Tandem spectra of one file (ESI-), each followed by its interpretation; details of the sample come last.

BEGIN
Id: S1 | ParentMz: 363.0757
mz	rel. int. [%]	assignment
181.036	100	C6H5N4O3- loss of C9H10O2S
138.029	15
182.037	11
83.025	6	C3H3N2O-
306.033	5
321.056	3
138.034	3
122.023	2
197.065	2
160.042	2
END
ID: Tentative composition C15H15N4O5S-. Estimated probability 0.52. Observed at 104 s. CE 15.

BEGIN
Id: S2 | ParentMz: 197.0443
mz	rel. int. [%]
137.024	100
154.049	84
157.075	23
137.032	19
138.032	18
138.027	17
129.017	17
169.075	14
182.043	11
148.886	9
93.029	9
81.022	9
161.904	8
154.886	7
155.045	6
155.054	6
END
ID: Composition C9H9O5-; not identified further. Much of the strong signal is not assigned to this ion. Observed at 101 s. CE 15.

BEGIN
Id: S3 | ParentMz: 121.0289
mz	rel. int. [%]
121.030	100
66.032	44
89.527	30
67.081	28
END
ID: Tentative composition C7H5O2-. Possibly formed in the source. Much of the strong signal is not assigned to this ion. Observed at 130 s. CE 15.

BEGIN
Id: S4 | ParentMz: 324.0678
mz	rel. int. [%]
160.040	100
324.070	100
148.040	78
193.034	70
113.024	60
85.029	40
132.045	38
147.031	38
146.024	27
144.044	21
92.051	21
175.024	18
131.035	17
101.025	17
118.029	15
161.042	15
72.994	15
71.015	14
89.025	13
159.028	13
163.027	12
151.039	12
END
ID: Formula candidates: C15H12F2NO5-, score 0.69; C9H14N3O10-, score 0.16. Top candidate: [M-H]- of C15H13F2NO5. Assuming C15H12F2NO5-: fragments: 160.040 C9H6NO2-, 159.028 C7H5F2O2-, 148.040 C8H6NO2-, 147.031 C5H7O5-, 132.045 C8H6NO-, 131.035 C5H7O4-, 118.029 C7H4NO-, 113.024 C5H5O3-, 101.025 C4H5O3-, 89.025 C3H5O3-, 85.029 C4H5O2-, 72.994 C2HO3-, 71.015 C3H3O2-. Observed at 122 s. CE 15.

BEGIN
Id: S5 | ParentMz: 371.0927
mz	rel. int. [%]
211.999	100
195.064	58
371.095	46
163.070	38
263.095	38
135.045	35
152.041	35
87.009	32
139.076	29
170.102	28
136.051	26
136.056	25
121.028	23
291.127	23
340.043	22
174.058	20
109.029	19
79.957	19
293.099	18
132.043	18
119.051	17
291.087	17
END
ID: Losses from the precursor: HPO3 to 291.127. Observed at 142 s. CE 15.

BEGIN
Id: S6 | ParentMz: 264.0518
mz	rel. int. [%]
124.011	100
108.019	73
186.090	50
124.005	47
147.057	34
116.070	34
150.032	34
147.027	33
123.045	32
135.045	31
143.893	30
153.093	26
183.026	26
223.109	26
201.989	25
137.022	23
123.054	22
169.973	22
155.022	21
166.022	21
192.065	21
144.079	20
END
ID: Tentative composition C12H10NO6-. A better scan would help confirm this. Much of the strong signal is not assigned to this ion. Observed at 111 s. CE 15.

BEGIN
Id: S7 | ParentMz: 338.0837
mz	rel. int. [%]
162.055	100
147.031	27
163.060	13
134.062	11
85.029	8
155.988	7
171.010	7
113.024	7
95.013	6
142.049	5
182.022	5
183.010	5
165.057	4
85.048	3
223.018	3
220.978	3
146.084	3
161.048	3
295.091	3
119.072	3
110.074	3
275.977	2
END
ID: Formula candidates: C14H16N3O5S-, score 0.16. Observed at 113 s. CE 15.

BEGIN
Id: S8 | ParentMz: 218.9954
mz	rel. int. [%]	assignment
124.016	100
157.076	73
123.009	50
218.994	22
125.019	22
139.041	19	C7H7O3- loss of SO3
145.050	14
121.028	9	C7H5O2- loss of H2O4S
140.044	7
130.066	7
158.082	6
125.013	6
141.021	5
203.973	5
133.037	5
146.045	4
80.965	3
139.035	3
129.059	3
79.955	3
124.037	3
156.945	3
END
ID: Ion C7H7O6S-, likely [M-H]- of C7H8O6S; structure open. Estimated probability 0.84. Observed at 101 s. CE 15.
Chance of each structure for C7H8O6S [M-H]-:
  0.05 Methylpyrogallol sulfate 1, COc1cccc(O)c1OS(=O)(=O)O
  0.05 Methylpyrogallol sulfate 2, COc1cccc(OS(=O)(=O)O)c1O
  0.05 2-methylpyrogallol sulfate, COc1c(O)cccc1OS(=O)(=O)O
  0.85 none of these

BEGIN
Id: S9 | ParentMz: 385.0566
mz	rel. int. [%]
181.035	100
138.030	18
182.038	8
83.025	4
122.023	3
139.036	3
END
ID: Formula candidates: C13H14N4O8P-, score 0.30. Observed at 104 s. CE 15.

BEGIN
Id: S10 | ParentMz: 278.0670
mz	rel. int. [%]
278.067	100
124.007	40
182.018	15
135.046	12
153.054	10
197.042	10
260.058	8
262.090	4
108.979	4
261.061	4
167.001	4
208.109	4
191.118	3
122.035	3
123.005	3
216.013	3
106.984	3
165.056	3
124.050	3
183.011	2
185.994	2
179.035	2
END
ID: Tentative composition C13H12NO6-. Another ion of the same compound would help confirm this. Observed at 119 s. CE 15.

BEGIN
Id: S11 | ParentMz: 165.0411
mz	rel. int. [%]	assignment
165.041	100	C6H5N4O2- (precursor)
108.020	23	C4H2N3O- loss of C2H3NO
122.059	23
124.015	22	C4H2N3O2- loss of C2H3N
122.038	12
124.040	9
151.996	7
END
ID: Ion C6H5N4O2-, likely [M-H]- of C6H6N4O2; structure open. A better scan would help confirm this. Estimated probability 0.93. Observed at 99 s. CE 15.
Chance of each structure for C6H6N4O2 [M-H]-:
  0.26 1-Methylxanthine, Cn1c(=O)[nH]c2nc[nH]c2c1=O
  0.10 3-imino-5-methylpyrrolo[3,4-c]pyrazole-4,6-diol, Cn1c(O)c2c(c1O)C(=N)N=N2
  0.05 1-methyl-7,9-dihydropurine-6,8-dione, Cn1cnc2[nH]c(=O)[nH]c2c1=O
  0.05 3-methyl-7,9-dihydropurine-6,8-dione, Cn1cnc(=O)c2[nH]c(=O)[nH]c21
  0.04 3-Methylxanthine, Cn1c(=O)[nH]c(=O)c2[nH]cnc21
  0.50 none of these

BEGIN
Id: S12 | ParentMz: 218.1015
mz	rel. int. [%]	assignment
124.016	100
93.034	30	C6H5O- loss of C3H11NO4
137.024	19	C7H5O3- loss of C2H11NO2
123.008	19
139.039	10	C7H7O3- loss of C2H9NO2
125.020	7
138.027	5
95.013	5	C5H3O2- loss of C4H13NO3
146.083	4
94.037	3
96.960	2
END
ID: [M-H]- of C9H17NO5, probably pantothenic acid, CC(C)(CO)C(O)C(=O)NCCC(=O)O. Class: Organooxygen compounds. Estimated probability 0.73. Observed at 118 s. CE 15.
Chance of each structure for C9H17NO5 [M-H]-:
  0.73 pantothenic acid, CC(C)(CO)C(O)C(=O)NCCC(=O)O
  0.27 none of these

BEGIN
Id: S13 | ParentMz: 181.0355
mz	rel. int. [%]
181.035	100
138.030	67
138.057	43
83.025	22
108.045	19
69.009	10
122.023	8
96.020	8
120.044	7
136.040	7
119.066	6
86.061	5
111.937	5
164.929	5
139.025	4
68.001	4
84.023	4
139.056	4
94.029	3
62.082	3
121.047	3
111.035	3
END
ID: Losses from the precursor: HNCO to 138.030. Observed at 100 s. CE 15.

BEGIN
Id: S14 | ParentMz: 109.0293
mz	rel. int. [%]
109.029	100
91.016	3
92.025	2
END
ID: Composition C6H5O2-; not identified further. A better scan would help confirm this. Observed at 130 s. CE 15.

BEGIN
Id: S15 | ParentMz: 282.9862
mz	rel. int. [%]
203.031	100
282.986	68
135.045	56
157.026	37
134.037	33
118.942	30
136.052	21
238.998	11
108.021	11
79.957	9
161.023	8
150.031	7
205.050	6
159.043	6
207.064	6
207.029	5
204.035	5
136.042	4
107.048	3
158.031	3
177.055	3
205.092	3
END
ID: Losses from the precursor: CO2 to 238.998, SO3 to 203.031. Observed at 133 s. CE 15.

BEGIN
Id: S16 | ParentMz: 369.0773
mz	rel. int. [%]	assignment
134.037	100
193.049	64	C8H8F3O2- loss of C6H8O6
195.064	35
289.068	28	C13H12F3O4- loss of CH4O4
135.041	26
178.026	25
135.046	23
194.052	22
245.080	19	C12H12F3O2- loss of C2H4O6
136.053	19
149.060	15
85.029	14	C4H5O2-
195.059	9
161.059	9	C8H8F3-
369.074	9
123.044	8	C7H7O2-
113.024	8	C5H5O3-
151.075	8	C7H10F3-
151.038	8	C6H6F3O-
121.029	7	C7H5O2-
199.075	7
175.039	7
END
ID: Tentative composition C14H16F3O8-. Another ion of the same compound would help confirm this. Estimated probability 0.52. Observed at 138 s. CE 15.

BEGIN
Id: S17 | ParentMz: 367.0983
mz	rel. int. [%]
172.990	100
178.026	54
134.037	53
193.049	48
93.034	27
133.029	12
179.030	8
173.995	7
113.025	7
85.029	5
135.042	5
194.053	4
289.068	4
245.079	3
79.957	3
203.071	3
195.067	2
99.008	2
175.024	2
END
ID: Formula candidates: C21H16FO5-, score 0.31; C16H19N2O6S-, score 0.16. Observed at 136 s. CE 15.

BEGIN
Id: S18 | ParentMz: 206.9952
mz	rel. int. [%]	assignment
206.995	100	C6H7O6S- (precursor)
71.050	71	C4H7O- loss of C2O5S
127.040	56	C6H7O3- loss of SO3
79.957	32
179.000	22
99.045	18	C5H7O2- loss of CO4S
80.966	14	HO3S- loss of C6H6O3
60.914	8
111.043	8
106.980	7	C2H3O3S- loss of C4H4O3
137.021	6
169.071	6
148.143	6
112.015	6
168.065	6
185.917	5
81.954	4
192.199	4
63.062	4
101.007	4	C4H5OS- loss of C2H2O5
186.212	4
72.052	4
END
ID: Ion C6H7O6S-, likely [M-H]- of C6H8O6S; structure open. A better scan would help confirm this. Estimated probability 0.77. Observed at 117 s. CE 15.

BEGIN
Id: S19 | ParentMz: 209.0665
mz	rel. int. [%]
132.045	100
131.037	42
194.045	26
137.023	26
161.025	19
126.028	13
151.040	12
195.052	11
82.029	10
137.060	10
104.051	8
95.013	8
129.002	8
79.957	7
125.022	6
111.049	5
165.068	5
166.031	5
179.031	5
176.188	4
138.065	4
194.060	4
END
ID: Formula candidates: C6H8F3N4O-, score 0.70; C8H9N4O3-, score 0.16. Top candidate: [M-H]- of C6H9F3N4O. Assuming C6H8F3N4O-: main product ions: 195.052 C5H6F3N4O-, 125.022 C4H4F3O-. Observed at 126 s. CE 15.

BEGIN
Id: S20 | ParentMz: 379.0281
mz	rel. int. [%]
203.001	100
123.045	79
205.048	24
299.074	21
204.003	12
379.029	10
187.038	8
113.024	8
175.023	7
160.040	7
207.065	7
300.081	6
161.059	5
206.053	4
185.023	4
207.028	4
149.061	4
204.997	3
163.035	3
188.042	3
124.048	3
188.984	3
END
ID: Formula candidates: C10H12N4O10P-, score 0.47. Losses from the precursor: SO3 to 299.074. Observed at 131 s. CE 15.

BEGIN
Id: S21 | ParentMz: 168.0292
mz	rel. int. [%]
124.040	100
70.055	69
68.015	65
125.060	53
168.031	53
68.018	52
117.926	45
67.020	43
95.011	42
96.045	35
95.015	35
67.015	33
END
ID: [M-H]- of C7H7NO4; best candidate, uncertain: N-(2-furoyl)glycine, O=C(O)CNC(=O)c1ccco1. Much of the strong signal is not assigned to this ion. Observed at 118 s. CE 15.

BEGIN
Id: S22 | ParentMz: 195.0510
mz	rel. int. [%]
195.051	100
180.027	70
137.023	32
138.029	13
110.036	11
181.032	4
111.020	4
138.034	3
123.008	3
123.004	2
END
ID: Composition C7H7N4O3-; not identified further. A better scan would help confirm this. Observed at 113 s. CE 15.

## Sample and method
Instrument: Waters SYNAPT G2-S
